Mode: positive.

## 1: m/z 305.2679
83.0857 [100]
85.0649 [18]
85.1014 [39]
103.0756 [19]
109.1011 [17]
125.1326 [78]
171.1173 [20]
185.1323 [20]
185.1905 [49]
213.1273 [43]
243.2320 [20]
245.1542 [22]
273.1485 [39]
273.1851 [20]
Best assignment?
Small ions: 103.0756 C5H11O2+, 85.1014 C6H13+, 83.0857 C6H11+. Eluted at 624 s.

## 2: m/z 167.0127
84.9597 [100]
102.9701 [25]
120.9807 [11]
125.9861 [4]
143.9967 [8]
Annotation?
Reads as inorganic or metal-containing ion. Estimated probability 0.80. Eluted at 787 s.

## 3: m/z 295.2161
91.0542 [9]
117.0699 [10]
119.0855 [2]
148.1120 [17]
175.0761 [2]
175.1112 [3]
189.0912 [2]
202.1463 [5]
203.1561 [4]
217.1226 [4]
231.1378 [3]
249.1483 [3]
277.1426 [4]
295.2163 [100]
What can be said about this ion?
The ion at 148.1120 would be the monomer if this is a proton-bound dimer. Small ions: 148.1120 C10H14N+, 117.0699 C9H9+, 91.0542 C7H7+. Eluted at 403 s.

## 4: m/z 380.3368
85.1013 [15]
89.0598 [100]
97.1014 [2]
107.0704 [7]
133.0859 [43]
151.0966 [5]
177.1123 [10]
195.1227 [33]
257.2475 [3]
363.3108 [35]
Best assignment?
Small ions: 133.0859 C6H13O3+, 89.0598 C4H9O2+, 85.1013 C6H13+. Eluted at 654 s.

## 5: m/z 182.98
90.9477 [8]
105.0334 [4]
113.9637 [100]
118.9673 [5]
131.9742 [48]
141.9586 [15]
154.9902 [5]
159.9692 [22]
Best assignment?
Reads as inorganic or metal-containing ion. Estimated probability 0.80. Eluted at 647 s.

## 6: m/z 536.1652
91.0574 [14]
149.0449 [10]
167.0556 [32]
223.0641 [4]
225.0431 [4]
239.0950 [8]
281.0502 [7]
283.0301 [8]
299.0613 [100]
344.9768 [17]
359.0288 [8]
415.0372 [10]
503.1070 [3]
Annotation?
Reads as siloxane background ion. Estimated probability 0.95. Eluted at 732 s.

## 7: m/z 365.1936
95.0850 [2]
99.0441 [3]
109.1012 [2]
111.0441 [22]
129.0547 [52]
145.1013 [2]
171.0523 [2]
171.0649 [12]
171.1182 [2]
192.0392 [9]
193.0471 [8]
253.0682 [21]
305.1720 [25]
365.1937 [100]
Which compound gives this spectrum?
Small ions: 129.0547 C6H9O3+, 111.0441 C6H7O2+, 99.0441 C5H7O2+. Eluted at 639 s.

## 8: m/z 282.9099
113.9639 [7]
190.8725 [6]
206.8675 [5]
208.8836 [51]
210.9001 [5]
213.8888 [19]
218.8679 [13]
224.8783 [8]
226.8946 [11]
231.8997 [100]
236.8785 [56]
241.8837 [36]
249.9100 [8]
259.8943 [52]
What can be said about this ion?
Reads as inorganic or metal-containing ion. Estimated probability 0.80. Eluted at 789 s.

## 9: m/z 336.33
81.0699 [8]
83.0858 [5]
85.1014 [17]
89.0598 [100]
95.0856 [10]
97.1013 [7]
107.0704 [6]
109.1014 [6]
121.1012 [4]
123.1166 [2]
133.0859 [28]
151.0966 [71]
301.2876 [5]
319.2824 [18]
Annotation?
Small ions: 133.0859 C6H13O3+, 89.0598 C4H9O2+, 85.1014 C6H13+. Eluted at 656 s.

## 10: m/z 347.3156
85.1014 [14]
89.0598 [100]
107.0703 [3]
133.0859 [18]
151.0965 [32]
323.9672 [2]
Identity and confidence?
Small ions: 133.0859 C6H13O3+, 89.0598 C4H9O2+, 85.1014 C6H13+. Eluted at 682 s.

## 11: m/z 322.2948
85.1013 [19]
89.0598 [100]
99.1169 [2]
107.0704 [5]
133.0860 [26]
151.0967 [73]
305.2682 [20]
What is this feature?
Small ions: 151.0967 C6H15O4+, 89.0598 C4H9O2+, 85.1013 C6H13+. Eluted at 640 s.

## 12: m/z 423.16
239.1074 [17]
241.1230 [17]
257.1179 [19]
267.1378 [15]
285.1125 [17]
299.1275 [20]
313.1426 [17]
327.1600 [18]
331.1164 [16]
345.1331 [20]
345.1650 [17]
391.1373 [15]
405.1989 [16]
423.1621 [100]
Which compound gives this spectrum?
Likely calcium adduct ion: CaC16H33NO7S+. Estimated probability 0.60. Eluted at 415 s.

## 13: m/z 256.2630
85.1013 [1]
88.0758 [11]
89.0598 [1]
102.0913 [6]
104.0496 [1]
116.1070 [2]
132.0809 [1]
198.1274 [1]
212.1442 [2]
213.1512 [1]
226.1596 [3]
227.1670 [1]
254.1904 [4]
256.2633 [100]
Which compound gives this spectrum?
Small ions: 116.1070 C6H14NO+, 102.0913 C5H12NO+, 88.0758 C4H10NO+. Eluted at 669 s.

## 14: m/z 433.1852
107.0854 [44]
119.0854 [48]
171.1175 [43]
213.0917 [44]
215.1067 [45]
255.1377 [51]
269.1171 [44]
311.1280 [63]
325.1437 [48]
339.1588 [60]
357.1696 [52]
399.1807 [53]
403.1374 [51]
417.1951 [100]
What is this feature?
Small ions: 171.1175 C13H15+, 119.0854 C9H11+, 107.0854 C8H11+. Eluted at 431 s.

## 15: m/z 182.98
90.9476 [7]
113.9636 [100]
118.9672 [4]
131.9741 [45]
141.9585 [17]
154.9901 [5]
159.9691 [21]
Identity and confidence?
Reads as inorganic or metal-containing ion. Estimated probability 0.80. Eluted at 786 s.

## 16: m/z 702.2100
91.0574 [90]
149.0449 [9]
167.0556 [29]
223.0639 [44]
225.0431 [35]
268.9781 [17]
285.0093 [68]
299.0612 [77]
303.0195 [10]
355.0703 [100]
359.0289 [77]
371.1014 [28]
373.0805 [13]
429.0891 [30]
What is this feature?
Reads as siloxane background ion. Estimated probability 0.95. Eluted at 720 s.

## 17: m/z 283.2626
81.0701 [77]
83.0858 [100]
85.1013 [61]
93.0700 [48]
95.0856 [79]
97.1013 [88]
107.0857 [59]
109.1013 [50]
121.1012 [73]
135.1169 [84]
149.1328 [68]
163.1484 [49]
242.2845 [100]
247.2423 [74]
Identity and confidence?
Small ions: 97.1013 C7H13+, 95.0856 C7H11+, 83.0858 C6H11+. Eluted at 639 s.

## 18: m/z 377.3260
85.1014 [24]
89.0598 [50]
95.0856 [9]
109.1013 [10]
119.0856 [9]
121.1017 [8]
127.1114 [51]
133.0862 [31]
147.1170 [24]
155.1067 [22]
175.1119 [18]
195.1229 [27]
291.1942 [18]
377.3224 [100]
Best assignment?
Small ions: 147.1170 C11H15+, 133.0862 C6H13O3+, 89.0598 C4H9O2+. Eluted at 654 s.

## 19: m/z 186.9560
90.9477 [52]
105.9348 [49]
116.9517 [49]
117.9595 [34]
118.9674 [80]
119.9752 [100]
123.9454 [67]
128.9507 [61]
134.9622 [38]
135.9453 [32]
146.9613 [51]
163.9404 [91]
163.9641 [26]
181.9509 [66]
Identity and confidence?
Reads as inorganic or metal-containing ion. Estimated probability 0.80. Eluted at 793 s.

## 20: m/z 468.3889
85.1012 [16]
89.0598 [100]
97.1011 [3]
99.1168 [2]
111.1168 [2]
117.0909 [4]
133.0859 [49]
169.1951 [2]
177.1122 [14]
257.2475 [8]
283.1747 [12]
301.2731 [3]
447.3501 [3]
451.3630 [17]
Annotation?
Small ions: 133.0859 C6H13O3+, 89.0598 C4H9O2+, 85.1012 C6H13+. Eluted at 653 s.

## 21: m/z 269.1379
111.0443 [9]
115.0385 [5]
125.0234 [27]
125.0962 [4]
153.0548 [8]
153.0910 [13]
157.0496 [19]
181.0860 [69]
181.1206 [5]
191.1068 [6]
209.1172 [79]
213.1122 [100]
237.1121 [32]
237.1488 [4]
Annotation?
Small ions: 153.0548 C8H9O3+, 125.0234 C6H5O3+, 111.0443 C6H7O2+. Eluted at 606 s.

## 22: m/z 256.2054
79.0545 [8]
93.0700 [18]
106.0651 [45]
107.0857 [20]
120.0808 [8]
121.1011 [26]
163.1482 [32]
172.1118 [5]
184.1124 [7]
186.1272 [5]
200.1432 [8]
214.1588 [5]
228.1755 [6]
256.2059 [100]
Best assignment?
Small ions: 163.1482 C12H19+, 121.1011 C9H13+, 106.0651 C7H8N+. Eluted at 671 s.

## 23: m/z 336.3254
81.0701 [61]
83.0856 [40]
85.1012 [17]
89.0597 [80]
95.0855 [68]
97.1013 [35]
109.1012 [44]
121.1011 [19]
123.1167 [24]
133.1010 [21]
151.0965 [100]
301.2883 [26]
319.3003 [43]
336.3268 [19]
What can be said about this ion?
Small ions: 95.0855 C7H11+, 89.0597 C4H9O2+, 81.0701 C6H9+. Eluted at 650 s.

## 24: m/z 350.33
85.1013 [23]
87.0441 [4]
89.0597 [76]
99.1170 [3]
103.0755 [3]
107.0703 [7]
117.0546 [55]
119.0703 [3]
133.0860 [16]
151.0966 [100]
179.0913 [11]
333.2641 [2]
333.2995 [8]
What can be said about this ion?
Small ions: 117.0546 C5H9O3+, 89.0597 C4H9O2+, 85.1013 C6H13+. Eluted at 660 s.

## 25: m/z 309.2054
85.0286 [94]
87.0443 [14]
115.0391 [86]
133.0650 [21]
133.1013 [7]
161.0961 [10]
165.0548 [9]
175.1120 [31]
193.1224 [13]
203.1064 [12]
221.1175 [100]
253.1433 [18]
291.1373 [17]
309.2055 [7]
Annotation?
Small ions: 115.0391 C5H7O3+, 87.0443 C4H7O2+, 85.0286 C4H5O2+. Eluted at 618 s.

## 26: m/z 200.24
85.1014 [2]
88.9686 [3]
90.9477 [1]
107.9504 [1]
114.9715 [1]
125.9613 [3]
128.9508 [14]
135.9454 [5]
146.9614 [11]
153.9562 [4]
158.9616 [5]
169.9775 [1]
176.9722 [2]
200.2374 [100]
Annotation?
Reads as inorganic or metal-containing ion. Estimated probability 0.80. Eluted at 555 s.

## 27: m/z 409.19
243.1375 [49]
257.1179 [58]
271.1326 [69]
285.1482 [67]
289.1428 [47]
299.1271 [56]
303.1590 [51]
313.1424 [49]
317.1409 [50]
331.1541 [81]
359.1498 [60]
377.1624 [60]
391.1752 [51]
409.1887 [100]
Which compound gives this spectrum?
Likely calcium adduct ion: CaC17H36NO5Cl+. Estimated probability 0.80. Eluted at 440 s.

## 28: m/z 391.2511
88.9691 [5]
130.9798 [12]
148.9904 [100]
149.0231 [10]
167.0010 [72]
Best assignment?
No confident match or formula. Eluted at 659 s.

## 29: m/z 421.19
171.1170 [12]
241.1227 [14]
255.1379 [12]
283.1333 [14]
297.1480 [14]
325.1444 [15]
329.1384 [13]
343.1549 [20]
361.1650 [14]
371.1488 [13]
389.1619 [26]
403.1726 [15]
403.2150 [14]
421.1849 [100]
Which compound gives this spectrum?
Small ions: 171.1170 C13H15+. Eluted at 459 s.

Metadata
Source given for the study: environmental samples
MS platform: Q Exactive
Latitude and longitude as deposited: 34.85 N, 121.59 W
Method: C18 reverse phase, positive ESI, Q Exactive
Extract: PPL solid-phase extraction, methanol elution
Material: seawater dissolved organic matter
Dataset: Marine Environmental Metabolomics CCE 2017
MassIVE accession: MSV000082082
